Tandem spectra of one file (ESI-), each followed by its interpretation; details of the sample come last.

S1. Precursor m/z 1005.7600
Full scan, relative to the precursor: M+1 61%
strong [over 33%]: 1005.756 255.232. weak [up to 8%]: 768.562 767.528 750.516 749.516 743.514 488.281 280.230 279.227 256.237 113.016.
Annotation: Best ion formula, uncertain: C59H105O12-. Confidence 0.69. Retention 6.4 min. CE 20.
Structure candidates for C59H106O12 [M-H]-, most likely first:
CCCCCC=CCC=CCCCCCCCC(=O)OCC(COC1OC(C(=O)O)C(O)C(O)C1OC(=O)CCCCCCCCCCCCCCC)OC(=O)CCCCCCCCCCCCCCC, p=0.30
CCCCCC=CCC=CCCCCCCCC(=O)OC1C(OCC(COC(=O)CCCCCCCCCCCCCCC)OC(=O)CCCCCCCCCCCCCCC)OC(C(=O)O)C(O)C1O, p=0.14
other, p=0.56
Peak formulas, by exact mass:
1005.756: precursor
767.528: C43H75O11-
749.516: C43H73O10-
255.232: C16H31O2-

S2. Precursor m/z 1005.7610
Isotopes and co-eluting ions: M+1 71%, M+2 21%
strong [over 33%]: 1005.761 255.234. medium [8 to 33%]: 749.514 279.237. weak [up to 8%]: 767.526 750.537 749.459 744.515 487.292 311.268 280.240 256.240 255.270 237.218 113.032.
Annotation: Best ion formula, uncertain: C59H105O12-. Confidence 0.69. Retention 6.4 min. CE 20.
Structure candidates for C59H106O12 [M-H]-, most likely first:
CCCCCC=CCC=CCCCCCCCC(=O)OCC(COC1OC(C(=O)O)C(O)C(O)C1OC(=O)CCCCCCCCCCCCCCC)OC(=O)CCCCCCCCCCCCCCC, p=0.30
CCCCCC=CCC=CCCCCCCCC(=O)OC1C(OCC(COC(=O)CCCCCCCCCCCCCCC)OC(=O)CCCCCCCCCCCCCCC)OC(C(=O)O)C(O)C1O, p=0.14
other, p=0.56
Peak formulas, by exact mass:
1005.761: precursor
767.526: C43H75O11-
749.514: C43H73O10-
255.270: C17H35O-
255.234: C16H31O2-

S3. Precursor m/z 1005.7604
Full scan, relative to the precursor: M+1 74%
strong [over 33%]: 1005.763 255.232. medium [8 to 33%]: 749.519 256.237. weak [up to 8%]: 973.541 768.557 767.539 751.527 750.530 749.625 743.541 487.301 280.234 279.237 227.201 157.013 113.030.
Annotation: Best ion formula, uncertain: C59H105O12-. Confidence 0.69. Retention 6.4 min. CE 20.
Peak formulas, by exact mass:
1005.763: precursor
749.625: C46H85O7-
749.519: C43H73O10-
487.301: C36H39O-
255.232: C16H31O2-

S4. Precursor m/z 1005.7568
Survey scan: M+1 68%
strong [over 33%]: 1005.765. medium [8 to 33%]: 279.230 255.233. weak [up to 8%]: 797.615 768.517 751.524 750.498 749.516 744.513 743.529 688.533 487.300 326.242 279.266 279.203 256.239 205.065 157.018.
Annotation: Best ion formula, uncertain: C59H105O12-. Confidence 0.69. Retention 6.5 min. CE 20.
Peak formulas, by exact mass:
1005.765: precursor
797.615: C46H85O10-
749.516: C43H73O10-
743.529: C41H75O11-
255.233: C16H31O2-

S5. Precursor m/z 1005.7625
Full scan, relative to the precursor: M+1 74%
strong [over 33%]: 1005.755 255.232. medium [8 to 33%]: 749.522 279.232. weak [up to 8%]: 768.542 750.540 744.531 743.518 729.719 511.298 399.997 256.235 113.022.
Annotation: Best ion formula, uncertain: C59H105O12-. Confidence 0.69. Retention 6.4 min. CE 20.
Peak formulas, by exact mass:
1005.755: precursor
749.522: C43H73O10-
279.232: C18H31O2-
255.232: C16H31O2-

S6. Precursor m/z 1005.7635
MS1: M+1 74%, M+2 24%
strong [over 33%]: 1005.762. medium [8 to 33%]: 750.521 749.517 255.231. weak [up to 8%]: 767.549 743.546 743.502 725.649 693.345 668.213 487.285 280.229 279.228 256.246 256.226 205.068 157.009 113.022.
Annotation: Best ion formula, uncertain: C59H105O12-. Confidence 0.56. Retention 6.4 min. CE 20.
Structure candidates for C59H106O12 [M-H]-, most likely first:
CCCCCC=CCC=CCCCCCCCCCC(=O)OC1C(OCC(COC(=O)CCCCCCCCCCCCCCC)OC(=O)CCCCCCCCCCCCC)OC(C(=O)O)C(O)C1O, p=0.05
CCCCCC=CCC=CCCCCCCCCCCCC(=O)OC1C(OCC(COC(=O)CCCCCCCCCCCCCCC)OC(=O)CCCCCCCCCCC)OC(C(=O)O)C(O)C1O, p=0.04
CCCCC=CCCCCCCCC(=O)OC(COC(=O)CCCCCCCCCCCCCCC)COC1OC(C(=O)O)C(O)C(O)C1OC(=O)CCCCCCCCCC=CCCCCCCCC, p=0.04
CCCCCC=CCC=CCCCCCCCCCC(=O)OCC(COC1OC(C(=O)O)C(O)C(O)C1OC(=O)CCCCCCCCCCCCCCC)OC(=O)CCCCCCCCCCCCC, p=0.03
other, p=0.84
Peak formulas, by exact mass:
1005.762: precursor
749.517: C43H73O10-
743.546: C45H75O8-
725.649: C48H85O4-
487.285: C32H39O4-
255.231: C16H31O2-

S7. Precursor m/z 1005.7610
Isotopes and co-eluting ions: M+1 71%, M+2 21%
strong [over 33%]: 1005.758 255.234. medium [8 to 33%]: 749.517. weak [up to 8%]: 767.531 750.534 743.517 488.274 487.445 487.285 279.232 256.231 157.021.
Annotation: Best ion formula, uncertain: C59H105O12-. Confidence 0.69. Retention 6.4 min. CE 20.
Structure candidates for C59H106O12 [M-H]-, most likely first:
CCCCCC=CCC=CCCCCCCCC(=O)OCC(COC1OC(C(=O)O)C(O)C(O)C1OC(=O)CCCCCCCCCCCCCCC)OC(=O)CCCCCCCCCCCCCCC, p=0.30
CCCCCC=CCC=CCCCCCCCC(=O)OC1C(OCC(COC(=O)CCCCCCCCCCCCCCC)OC(=O)CCCCCCCCCCCCCCC)OC(C(=O)O)C(O)C1O, p=0.14
other, p=0.56
Peak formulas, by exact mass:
1005.758: precursor
767.531: C43H75O11-
749.517: C43H73O10-
279.232: C18H31O2-
255.234: C16H31O2-

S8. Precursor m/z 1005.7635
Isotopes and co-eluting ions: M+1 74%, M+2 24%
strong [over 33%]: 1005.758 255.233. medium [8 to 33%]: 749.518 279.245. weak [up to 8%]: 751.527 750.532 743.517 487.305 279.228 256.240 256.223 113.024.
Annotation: Best ion formula, uncertain: C59H105O12-. Confidence 0.69. Retention 6.4 min. CE 20.
Structure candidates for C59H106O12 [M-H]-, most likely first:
CCCCCC=CCC=CCCCCCCCC(=O)OCC(COC1OC(C(=O)O)C(O)C(O)C1OC(=O)CCCCCCCCCCCCCCC)OC(=O)CCCCCCCCCCCCCCC, p=0.30
CCCCCC=CCC=CCCCCCCCC(=O)OC1C(OCC(COC(=O)CCCCCCCCCCCCCCC)OC(=O)CCCCCCCCCCCCCCC)OC(C(=O)O)C(O)C1O, p=0.14
other, p=0.56
Peak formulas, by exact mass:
1005.758: precursor
749.518: C43H73O10-
487.305: C29H43O6-
255.233: C16H31O2-

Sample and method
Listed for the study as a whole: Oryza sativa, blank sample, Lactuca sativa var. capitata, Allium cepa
Mass spectrometer: Waters Xevo G2 Q-Tof
This injection: tissue: leaf, stem; organism: Lactuca sativa var. crispa; growth med: soil (promix and vermiculite)
Project: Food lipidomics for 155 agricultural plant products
